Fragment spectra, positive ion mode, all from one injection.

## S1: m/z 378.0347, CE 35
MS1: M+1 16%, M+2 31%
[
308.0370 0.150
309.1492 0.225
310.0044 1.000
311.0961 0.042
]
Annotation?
Reads as inorganic or metal-containing ion. This scan alone may not settle the call. Retention 36.0 min.

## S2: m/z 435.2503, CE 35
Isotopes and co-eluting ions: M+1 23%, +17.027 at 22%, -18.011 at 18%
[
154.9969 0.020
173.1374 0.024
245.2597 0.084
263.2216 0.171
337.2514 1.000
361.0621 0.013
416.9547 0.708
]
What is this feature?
A weak lead: LPA 18:2, C21H39O7P, [M+H]+. This scan alone may not settle the call. Retention 36.0 min.

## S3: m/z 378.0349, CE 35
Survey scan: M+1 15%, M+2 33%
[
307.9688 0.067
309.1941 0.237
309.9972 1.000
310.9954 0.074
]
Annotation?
Reads as inorganic or metal-containing ion. This scan alone may not settle the call. Retention 36.1 min.

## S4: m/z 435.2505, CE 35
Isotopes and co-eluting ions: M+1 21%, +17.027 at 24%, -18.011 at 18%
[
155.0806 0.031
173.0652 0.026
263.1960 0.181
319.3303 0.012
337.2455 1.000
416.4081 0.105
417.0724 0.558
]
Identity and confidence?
Best ion formula, uncertain: C21H40O7P+. This scan alone may not settle the call. Much of the strong signal is not assigned to this ion. Retention 36.1 min.

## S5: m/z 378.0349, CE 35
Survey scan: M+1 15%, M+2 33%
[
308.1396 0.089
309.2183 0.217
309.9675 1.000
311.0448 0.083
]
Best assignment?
Reads as inorganic or metal-containing ion. This scan alone may not settle the call. Retention 36.1 min.

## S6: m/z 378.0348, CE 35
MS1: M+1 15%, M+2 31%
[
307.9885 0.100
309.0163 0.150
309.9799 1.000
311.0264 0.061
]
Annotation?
Reads as inorganic or metal-containing ion. This scan alone may not settle the call. Retention 36.1 min.

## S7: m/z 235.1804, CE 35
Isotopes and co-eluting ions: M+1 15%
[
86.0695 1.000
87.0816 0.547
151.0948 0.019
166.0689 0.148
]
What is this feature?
Best ion formula, uncertain: C14H23N2O+. Much of the strong signal is not assigned to this ion. Retention 36.1 min.

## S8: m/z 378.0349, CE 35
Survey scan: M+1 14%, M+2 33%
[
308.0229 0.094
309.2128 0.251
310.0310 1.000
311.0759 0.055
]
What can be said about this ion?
Reads as inorganic or metal-containing ion. This scan alone may not settle the call. Retention 36.2 min.

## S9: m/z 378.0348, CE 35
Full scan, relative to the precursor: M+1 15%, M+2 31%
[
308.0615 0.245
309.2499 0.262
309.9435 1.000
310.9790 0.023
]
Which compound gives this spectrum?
Reads as inorganic or metal-containing ion. This scan alone may not settle the call. Retention 36.2 min.

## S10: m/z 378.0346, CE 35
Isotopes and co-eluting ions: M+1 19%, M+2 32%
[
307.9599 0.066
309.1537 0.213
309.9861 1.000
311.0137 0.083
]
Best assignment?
Reads as inorganic or metal-containing ion. This scan alone may not settle the call. Retention 36.2 min.

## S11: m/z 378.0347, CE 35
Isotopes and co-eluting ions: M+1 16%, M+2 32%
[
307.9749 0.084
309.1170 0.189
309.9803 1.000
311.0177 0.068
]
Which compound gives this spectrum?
Reads as inorganic or metal-containing ion. Retention 36.3 min.

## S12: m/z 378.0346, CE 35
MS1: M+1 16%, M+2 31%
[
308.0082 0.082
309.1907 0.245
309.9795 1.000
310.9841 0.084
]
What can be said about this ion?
Reads as inorganic or metal-containing ion. This scan alone may not settle the call. Retention 36.3 min.

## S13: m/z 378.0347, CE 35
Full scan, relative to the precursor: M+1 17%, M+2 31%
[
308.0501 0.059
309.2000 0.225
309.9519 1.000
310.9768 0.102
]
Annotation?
Reads as inorganic or metal-containing ion. Retention 36.3 min.

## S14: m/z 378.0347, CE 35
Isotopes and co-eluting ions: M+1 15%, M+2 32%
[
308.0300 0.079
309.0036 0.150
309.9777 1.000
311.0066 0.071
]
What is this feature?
Reads as inorganic or metal-containing ion. This scan alone may not settle the call. Retention 36.3 min.

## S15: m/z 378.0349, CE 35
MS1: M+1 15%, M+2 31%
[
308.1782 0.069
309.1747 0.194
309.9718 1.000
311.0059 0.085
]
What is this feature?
Reads as inorganic or metal-containing ion. This scan alone may not settle the call. Retention 36.4 min.

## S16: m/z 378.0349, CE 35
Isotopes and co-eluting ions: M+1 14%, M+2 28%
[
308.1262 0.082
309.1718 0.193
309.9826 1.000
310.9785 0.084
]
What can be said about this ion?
Reads as inorganic or metal-containing ion. This scan alone may not settle the call. Retention 36.4 min.

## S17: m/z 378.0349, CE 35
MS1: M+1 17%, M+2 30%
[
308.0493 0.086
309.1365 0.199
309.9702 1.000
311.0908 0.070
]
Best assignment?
Reads as inorganic or metal-containing ion. This scan alone may not settle the call. Retention 36.5 min.

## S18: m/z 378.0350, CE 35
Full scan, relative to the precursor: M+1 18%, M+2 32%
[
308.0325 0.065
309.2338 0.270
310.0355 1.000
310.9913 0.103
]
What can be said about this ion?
Reads as inorganic or metal-containing ion. This scan alone may not settle the call. Retention 36.5 min.

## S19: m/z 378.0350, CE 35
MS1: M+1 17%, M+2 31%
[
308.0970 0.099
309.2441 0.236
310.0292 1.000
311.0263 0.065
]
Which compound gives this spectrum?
Reads as inorganic or metal-containing ion. This scan alone may not settle the call. Retention 36.6 min.

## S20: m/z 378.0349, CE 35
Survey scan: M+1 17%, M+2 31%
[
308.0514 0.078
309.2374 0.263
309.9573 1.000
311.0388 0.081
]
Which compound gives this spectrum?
Reads as inorganic or metal-containing ion. This scan alone may not settle the call. Retention 36.6 min.

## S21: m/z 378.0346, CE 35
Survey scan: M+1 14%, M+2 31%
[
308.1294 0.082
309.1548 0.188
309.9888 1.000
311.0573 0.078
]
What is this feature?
Reads as inorganic or metal-containing ion. This scan alone may not settle the call. Retention 36.6 min.

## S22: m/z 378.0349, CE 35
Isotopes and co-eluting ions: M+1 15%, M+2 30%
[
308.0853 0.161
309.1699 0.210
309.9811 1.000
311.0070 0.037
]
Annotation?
Reads as inorganic or metal-containing ion. This scan alone may not settle the call. Retention 36.7 min.

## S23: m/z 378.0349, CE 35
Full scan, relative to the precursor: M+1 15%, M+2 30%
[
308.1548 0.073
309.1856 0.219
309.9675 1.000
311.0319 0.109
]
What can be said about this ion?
Reads as inorganic or metal-containing ion. This scan alone may not settle the call. Retention 36.7 min.

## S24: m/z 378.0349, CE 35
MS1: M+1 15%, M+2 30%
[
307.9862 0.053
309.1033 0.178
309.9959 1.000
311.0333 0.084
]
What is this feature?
Reads as inorganic or metal-containing ion. This scan alone may not settle the call. Retention 36.7 min.

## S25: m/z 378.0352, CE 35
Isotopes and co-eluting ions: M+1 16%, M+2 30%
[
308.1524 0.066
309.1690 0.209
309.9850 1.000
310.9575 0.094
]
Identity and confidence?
Reads as inorganic or metal-containing ion. Retention 36.8 min.

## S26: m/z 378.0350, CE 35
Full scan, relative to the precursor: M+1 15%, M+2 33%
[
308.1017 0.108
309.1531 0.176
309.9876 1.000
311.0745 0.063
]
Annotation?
Reads as inorganic or metal-containing ion. This scan alone may not settle the call. Retention 36.8 min.

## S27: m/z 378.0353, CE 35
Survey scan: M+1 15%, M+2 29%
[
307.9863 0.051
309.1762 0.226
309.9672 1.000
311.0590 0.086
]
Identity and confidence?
Reads as inorganic or metal-containing ion. This scan alone may not settle the call. Retention 36.8 min.

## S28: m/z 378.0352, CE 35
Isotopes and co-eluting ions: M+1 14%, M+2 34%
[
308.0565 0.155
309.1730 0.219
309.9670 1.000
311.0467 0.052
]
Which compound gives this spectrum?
Reads as inorganic or metal-containing ion. This scan alone may not settle the call. Retention 36.9 min.

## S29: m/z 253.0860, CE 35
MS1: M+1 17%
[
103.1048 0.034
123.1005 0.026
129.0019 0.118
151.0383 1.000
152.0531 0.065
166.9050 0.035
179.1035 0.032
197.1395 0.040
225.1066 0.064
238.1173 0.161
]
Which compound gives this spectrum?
Best ion formula, uncertain: C16H13O3+. Retention 36.9 min.
Chance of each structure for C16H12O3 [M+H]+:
- 15% 5-hydroxy-7-methyl-2-phenylchromen-4-one, Cc1cc(O)c2c(=O)cc(-c3ccccc3)oc2c1
- 85% other

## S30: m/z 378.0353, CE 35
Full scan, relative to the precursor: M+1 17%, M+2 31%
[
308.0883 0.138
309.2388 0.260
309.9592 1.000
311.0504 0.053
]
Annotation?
Reads as inorganic or metal-containing ion. Retention 37.1 min.

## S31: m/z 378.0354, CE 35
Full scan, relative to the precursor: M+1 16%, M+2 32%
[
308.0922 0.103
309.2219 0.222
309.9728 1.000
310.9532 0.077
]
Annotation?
Reads as inorganic or metal-containing ion. Retention 37.2 min.

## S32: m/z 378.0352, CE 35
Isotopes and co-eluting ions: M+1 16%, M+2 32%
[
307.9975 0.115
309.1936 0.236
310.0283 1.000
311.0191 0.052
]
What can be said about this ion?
Reads as inorganic or metal-containing ion. This scan alone may not settle the call. Retention 37.2 min.

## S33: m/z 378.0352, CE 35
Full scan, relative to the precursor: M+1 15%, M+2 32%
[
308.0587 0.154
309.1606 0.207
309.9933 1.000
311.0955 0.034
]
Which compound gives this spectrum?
Reads as inorganic or metal-containing ion. This scan alone may not settle the call. Retention 37.2 min.

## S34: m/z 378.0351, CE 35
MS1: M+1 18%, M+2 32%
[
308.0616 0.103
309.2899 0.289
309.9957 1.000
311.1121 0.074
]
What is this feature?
Reads as inorganic or metal-containing ion. This scan alone may not settle the call. Retention 37.3 min.

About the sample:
Listed for the study as a whole: Jatropha curcas, blank sample
Mass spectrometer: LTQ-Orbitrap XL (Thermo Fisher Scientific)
Sample: tissue: fruit; organism: Jatropha curcas; dev stage: stage 3
Data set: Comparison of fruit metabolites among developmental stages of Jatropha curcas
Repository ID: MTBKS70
